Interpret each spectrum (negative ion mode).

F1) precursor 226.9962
[226.996,160](C6H8ClO7- (precursor)) [173.009,436](C6H5O6- (H3ClO lost)) [129.019,184](C5H5O4- (CH3ClO3 lost)) [112.988,822](C4HO4-) [111.009,359](C5H3O3-) [99.009,1000](C4H3O3-) [85.029,83](C4H5O2-) [83.014,102](C4H3O2-) [71.014,189](C3H3O2-) [57.034,99](C3H5O-)
What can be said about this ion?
C6H8ClO7-; most likely C6H9ClO7 as [M-H]-. No structure assigned. (p = 0.81). Observed at 422 s. Collision energy 40.
Possible structures (probability): O=C1OC(C(O)CO)C2(O)OC12O as [M+Cl]-, p=0.08; 5-[(1S)-1,2-dihydroxyethyl]-4-hydroperoxyoxolane-2,3-dione, O=C1OC(C(O)CO)C(OO)C1=O as [M+Cl]-, p=0.07; 5-[(1S)-1,2-dihydroxyethyl]-3,3-dihydroxyoxolane-2,4-dione, O=C1OC(C(O)CO)C(=O)C1(O)O as [M+Cl]-, p=0.06; O=C(O)C(O)C(O)C(Cl)C(O)C(=O)O as [M-H]- (in silico), p=0.04; none of these, p=0.75

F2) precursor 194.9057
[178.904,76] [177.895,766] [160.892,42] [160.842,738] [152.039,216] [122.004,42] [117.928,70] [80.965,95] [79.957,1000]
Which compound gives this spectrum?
Likely inorganic or metal-containing ion. (p = 0.80). Observed at 418 s. Collision energy 40.

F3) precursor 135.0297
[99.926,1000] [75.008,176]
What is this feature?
Best ion formula, uncertain: C4H7O5-. The spectrum may be mixed. Observed at 421 s. Collision energy 40.

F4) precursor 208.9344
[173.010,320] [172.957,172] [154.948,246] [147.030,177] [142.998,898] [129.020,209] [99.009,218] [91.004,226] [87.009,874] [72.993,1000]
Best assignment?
No confident match or formula. The spectrum may be mixed. Observed at 422 s. Collision energy 40.

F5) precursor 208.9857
[208.985,236](C6H6ClO6- (precursor)) [173.009,306](C6H5O6- (HCl lost)) [154.948,204] [142.999,927](C5H3O5- (CH3ClO lost)) [129.019,199](C5H5O4- (CHClO2 lost)) [99.009,216](C4H3O3-) [91.004,200](C2H3O4-) [87.009,898](C3H3O3-) [72.993,1000](C2HO3-) [57.034,222](C3H5O-)
What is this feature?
Best ion formula, uncertain: C6H6ClO6-. (p = 0.59). Observed at 426 s. Collision energy 40.
Possible structures (probability): O=C1OC(Cl)(C(O)CO)C(O)=C1O as [M-H]-, p=0.08; O=C1OC(C(O)CO)C(OCl)=C1O as [M-H]- (in silico), p=0.04; Dehydroascorbic acid, O=C1OC(C(O)CO)C(=O)C1=O as [M+Cl]-, p=0.03; none of these, p=0.85

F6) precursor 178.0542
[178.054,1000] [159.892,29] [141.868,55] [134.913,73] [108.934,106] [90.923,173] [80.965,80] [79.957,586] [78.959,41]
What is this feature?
Not annotated. Observed at 424 s. Collision energy 40.

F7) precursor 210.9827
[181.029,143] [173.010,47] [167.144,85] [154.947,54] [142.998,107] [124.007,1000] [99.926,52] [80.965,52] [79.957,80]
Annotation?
Likely inorganic or metal-containing ion. A better scan would help confirm this. (p = 0.78) The spectrum may be mixed. Observed at 423 s. Collision energy 40.

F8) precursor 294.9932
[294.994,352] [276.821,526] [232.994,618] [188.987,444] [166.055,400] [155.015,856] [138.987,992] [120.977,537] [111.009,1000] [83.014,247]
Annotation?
Likely inorganic or metal-containing ion. A better scan would help confirm this. (p = 0.78). Observed at 424 s. Collision energy 40.

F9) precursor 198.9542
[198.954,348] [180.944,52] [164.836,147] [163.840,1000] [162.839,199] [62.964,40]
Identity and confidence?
Likely inorganic or metal-containing ion. (p = 0.80) The spectrum may be mixed. Observed at 424 s. Collision energy 40.

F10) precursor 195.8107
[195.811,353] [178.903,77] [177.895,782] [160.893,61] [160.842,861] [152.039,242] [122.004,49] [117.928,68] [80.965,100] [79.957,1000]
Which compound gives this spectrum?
Likely inorganic or metal-containing ion. (p = 0.80) The spectrum may be mixed. Observed at 424 s. Collision energy 40.

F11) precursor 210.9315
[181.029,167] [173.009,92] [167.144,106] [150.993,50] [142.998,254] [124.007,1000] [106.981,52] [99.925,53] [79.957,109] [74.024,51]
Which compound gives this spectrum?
No annotation. The spectrum may be mixed. Observed at 424 s. Collision energy 40.

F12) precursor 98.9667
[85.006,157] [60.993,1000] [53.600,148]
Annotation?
CH2ClO3-; most likely CH3ClO3 as [M-H]-. No structure assigned. What was isolated is the M+2 isotope of that ion. (p = 0.72). Observed at 422 s. Collision energy 40.

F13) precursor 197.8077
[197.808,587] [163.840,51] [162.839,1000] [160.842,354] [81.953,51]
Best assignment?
Likely inorganic or metal-containing ion. A better scan would help confirm this. (p = 0.78). Observed at 422 s. Collision energy 40.

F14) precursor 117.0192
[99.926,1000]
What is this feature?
Composition C4H5O4-; not identified further. The spectrum may be mixed. Observed at 428 s. Collision energy 40.

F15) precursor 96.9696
[96.970,239](CH2ClO3- (precursor)) [78.967,327] [78.959,1000](CClO2- (H2O lost)) [60.993,797](CHO3- (HCl lost))
What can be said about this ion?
CH2ClO3-; most likely CH3ClO3 as [M-H]-. No structure assigned. (p = 0.79). Observed at 423 s. Collision energy 40.
Possible structures (probability): chloromethanetriol, OC(O)(O)Cl as [M-H]-, p=0.26; Carbonic acid, O=C(O)O as [M+Cl]-, p=0.10; none of these, p=0.64

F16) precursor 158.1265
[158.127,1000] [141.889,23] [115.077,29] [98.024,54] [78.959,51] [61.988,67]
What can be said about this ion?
Best ion formula, uncertain: C9H17O2-. What was isolated is the M+1 isotope of that ion. Observed at 419 s. Collision energy 40.

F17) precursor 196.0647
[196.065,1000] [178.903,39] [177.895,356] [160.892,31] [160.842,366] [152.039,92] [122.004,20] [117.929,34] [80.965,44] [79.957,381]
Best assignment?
Likely 3-[2-hydroxyethyl(methyl)amino]propane-1-sulfonic acid, CN(CCO)CCCS(=O)(=O)O (C6H15NO4S, [M-H]-). Observed at 427 s. Collision energy 40.

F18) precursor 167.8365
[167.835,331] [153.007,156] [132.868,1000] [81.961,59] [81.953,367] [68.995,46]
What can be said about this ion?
Likely inorganic or metal-containing ion. (p = 0.80) The spectrum may be mixed. Observed at 419 s. Collision energy 40.

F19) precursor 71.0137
[71.014,1000](C3H3O2- (precursor)) [62.797,20] [61.835,17] [56.064,18] [53.003,80](C3HO- (H2O lost))
Identity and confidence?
C3H3O2-; most likely C3H4O2 as [M-H]-. No structure assigned. A better scan would help confirm this. (p = 0.87) The spectrum may be mixed. Observed at 422 s. Collision energy 40.
Possible structures for C3H4O2 [M-H]- (probability): Acrylic acid, C=CC(=O)O, p=0.35; cycloprop-2-ene-1,1-diol, OC1(O)C=C1, p=0.08; 2-Hydroxyprop-2-enal, C=C(O)C=O, p=0.07; none of these, p=0.50

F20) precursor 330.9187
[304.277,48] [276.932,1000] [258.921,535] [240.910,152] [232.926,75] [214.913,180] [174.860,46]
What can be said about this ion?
Likely inorganic or metal-containing ion. (p = 0.80). Observed at 420 s. Collision energy 40.

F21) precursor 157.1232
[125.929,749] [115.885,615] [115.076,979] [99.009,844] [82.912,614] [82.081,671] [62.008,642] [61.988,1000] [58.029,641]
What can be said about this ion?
Composition C9H17O2-; not identified further. Some main peaks are unassigned, so the spectrum may be mixed. Observed at 430 s. Collision energy 40.

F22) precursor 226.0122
[226.011,343](C6H9ClNO6- (precursor)) [208.986,490](C6H6ClO6- (NH3 lost)) [190.036,1000](C6H8NO6- (HCl lost)) [173.009,481] [147.030,268](C5H7O5- (CH2ClNO lost)) [142.998,705](C5H3O5- (CH6ClNO lost)) [129.019,274](C5H5O4- (CH4ClNO2 lost)) [112.987,423](C4HO4-) [102.019,520](C3H4NO3-) [57.034,197](C3H5O-)
What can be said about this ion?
Best ion formula, uncertain: C6H9ClNO6-. A better scan would help confirm this. (p = 0.72). Observed at 423 s. Collision energy 40.

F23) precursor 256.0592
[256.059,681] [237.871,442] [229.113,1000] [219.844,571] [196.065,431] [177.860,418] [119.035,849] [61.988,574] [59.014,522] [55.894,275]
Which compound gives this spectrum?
By mass alone: 119.035 C4H7O4-, 59.014 C2H3O2-. Observed at 420 s. Collision energy 40.

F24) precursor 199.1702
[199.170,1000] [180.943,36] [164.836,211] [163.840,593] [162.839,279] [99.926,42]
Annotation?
Best ion formula, uncertain: C12H23O2-. Observed at 426 s. Collision energy 40.

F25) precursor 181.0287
[181.029,1000](C4H9N2O4S- (precursor)) [144.866,23] [124.007,40](C2H6NO3S- taurine) [117.067,31](C4H9N2O2- (O2S lost)) [115.051,20](C4H7N2O2- (H2O2S lost)) [106.981,133](C2H3O3S- (C2H6N2O lost)) [80.965,59](HO3S-) [79.957,261] [78.959,14] [73.040,24](C2H5N2O-)
Which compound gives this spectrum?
Likely 2-[(2-aminoacetyl)amino]ethanesulfonic acid, NCC(=O)NCCS(=O)(=O)O (C4H10N2O4S, [M-H]-). (p = 0.74). Observed at 424 s. Collision energy 40.
Possible structures for C4H10N2O4S [M-H]- (probability): 2-[(2-aminoacetyl)amino]ethanesulfonic acid, NCC(=O)NCCS(=O)(=O)O, p=0.74; none of these, p=0.26

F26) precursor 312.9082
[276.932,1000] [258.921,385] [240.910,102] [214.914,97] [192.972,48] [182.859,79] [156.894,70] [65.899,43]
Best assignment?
Likely silver adduct ion: AgC8H4N3O2S-. (p = 0.55). Observed at 419 s. Collision energy 40.

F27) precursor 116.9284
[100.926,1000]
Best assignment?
Likely inorganic or metal-containing ion. (p = 0.80). Observed at 420 s. Collision energy 40.

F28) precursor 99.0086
[99.009,142](C4H3O3- (precursor)) [80.278,128] [60.993,1000](CHO3- (C3H2 lost)) [55.060,118] [54.869,109] [50.558,106]
Best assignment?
C4H3O3-; most likely C4H4O3 as [M-H]-. No structure assigned. A better scan would help confirm this. (p = 0.78) The spectrum may be mixed. Observed at 426 s. Collision energy 40.
Possible structures for C4H4O3 [M-H]- (probability): Succinic anhydride, O=C1CCC(=O)O1, p=0.31; none of these, p=0.69

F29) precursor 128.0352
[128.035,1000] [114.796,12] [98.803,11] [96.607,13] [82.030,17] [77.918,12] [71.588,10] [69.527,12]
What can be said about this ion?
Composition C5H6NO3-; not identified further. A better scan would help confirm this. Observed at 419 s. Collision energy 40.

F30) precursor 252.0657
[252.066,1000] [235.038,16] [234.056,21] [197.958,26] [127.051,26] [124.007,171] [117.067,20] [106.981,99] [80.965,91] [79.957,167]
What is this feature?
Neutral losses: H2O to 234.056. Tentative formulas, best first: C7H14N3O5S- (score 0.57, explains 68%). Top candidate: [M-H]- of C7H15N3O5S. Assuming C7H14N3O5S-: assigned ions: 235.038 C7H11N2O5S-, 127.051 C5H7N2O2-, 124.007 C2H6NO3S-, 117.067 C4H9N2O2-, 106.981 C2H3O3S-, 80.965 HO3S-. Observed at 422 s. Collision energy 40.

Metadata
Instrument: Thermo Q Exactive HF-X Orbitrap
Run type: pooled QC
Method: data-dependent MS/MS, negative mode
This injection: chromatography: HILIC; SeQuant ZIC- pHILIC (150 x 2.1mm,5um); material: Brain
Study: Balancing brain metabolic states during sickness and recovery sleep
